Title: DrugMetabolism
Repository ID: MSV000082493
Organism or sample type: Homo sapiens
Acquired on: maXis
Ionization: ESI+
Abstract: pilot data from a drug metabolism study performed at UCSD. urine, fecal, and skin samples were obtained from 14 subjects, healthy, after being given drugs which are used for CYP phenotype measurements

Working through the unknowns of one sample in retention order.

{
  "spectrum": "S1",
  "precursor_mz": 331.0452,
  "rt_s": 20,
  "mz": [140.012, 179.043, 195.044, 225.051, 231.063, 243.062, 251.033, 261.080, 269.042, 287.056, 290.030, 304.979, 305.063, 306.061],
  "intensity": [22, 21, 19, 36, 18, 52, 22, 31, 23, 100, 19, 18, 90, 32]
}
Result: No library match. Formula: undetermined. Losses from the precursor: CO2 to 287.056.

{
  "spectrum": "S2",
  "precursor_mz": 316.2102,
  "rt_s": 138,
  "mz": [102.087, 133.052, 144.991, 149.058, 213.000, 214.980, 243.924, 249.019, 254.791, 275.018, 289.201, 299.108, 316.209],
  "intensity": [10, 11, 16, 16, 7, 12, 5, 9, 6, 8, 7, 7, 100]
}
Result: Best ion formula, uncertain: C16H30NO5+. This scan alone may not settle the call.

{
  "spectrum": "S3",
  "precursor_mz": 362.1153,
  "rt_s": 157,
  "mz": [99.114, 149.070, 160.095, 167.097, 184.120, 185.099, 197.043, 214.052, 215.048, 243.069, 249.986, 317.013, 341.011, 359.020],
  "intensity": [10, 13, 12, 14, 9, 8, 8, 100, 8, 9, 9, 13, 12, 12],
  "label": ["", "C8H9N2O+", "C7H14NO3+", "", "", "", "", "C9H12NO3S+ (loss of C8H8N2O)", "", "C11H15O4S+ (loss of C6H5N3)", "", "", "", ""]
}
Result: [M+H]+ of C17H19N3O4S; probably 5-hydroxyomeprazole, COc1ccc2nc([S+]([O-])Cc3ncc(CO)c(OC)c3C)[nH]c2c1 or a near isomer. Confidence 0.86.
Structure candidates for C17H19N3O4S [M+H]+, most likely first: 5-hydroxyomeprazole, COc1ccc2nc([S+]([O-])Cc3ncc(CO)c(OC)c3C)[nH]c2c1 (45%) | COc1ccc2nc([S+]([O-])Cc3c(C)c(OC)c(C)c[n+]3[O-])[nH]c2c1 (5%) | none of these (50%)

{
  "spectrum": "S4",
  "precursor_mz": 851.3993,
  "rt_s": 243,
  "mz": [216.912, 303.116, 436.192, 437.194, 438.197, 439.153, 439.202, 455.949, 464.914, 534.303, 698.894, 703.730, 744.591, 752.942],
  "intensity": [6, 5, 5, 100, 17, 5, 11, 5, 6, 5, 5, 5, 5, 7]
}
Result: Best ion formula, uncertain: C48H60NaO12+. This scan alone may not settle the call. Confidence 0.77.

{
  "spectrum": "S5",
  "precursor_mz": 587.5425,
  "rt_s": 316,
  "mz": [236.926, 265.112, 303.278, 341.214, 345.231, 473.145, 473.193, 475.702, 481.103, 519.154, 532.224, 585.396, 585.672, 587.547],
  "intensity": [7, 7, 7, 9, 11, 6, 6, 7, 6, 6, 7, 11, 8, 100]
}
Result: Best ion formula, uncertain: C36H72N2NaO2+. Another ion of the same compound would help confirm this.

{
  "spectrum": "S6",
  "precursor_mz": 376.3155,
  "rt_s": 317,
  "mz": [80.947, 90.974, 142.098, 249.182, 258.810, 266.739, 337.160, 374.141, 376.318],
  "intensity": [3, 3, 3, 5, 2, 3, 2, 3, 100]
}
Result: Composition C22H43NNaO2+; not identified further. Another ion of the same compound would help confirm this.

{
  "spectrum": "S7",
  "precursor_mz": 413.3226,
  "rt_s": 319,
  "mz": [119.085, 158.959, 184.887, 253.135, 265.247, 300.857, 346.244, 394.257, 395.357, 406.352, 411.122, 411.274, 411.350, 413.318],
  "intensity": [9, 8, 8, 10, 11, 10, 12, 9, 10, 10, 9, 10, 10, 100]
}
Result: Composition C22H46NaO5+; not identified further. Another ion of the same compound would help confirm this.

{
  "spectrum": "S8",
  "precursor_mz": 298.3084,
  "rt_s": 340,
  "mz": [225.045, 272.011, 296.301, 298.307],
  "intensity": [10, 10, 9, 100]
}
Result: Best ion formula, uncertain: C19H40NO+.

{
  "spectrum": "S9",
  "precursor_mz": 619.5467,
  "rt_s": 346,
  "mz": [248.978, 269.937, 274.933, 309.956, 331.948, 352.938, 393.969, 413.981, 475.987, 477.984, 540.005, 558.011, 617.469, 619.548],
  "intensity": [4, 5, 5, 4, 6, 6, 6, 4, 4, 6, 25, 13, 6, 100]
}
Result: Reads as inorganic or metal-containing ion. This scan alone may not settle the call. Confidence 0.78.

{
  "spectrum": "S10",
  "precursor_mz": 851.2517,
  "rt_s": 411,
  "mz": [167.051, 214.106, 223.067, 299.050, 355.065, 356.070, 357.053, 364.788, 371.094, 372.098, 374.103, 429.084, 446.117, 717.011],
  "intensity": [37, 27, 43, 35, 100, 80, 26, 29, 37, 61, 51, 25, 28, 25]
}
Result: Reads as siloxane background ion. This scan alone may not settle the call. Confidence 0.93.
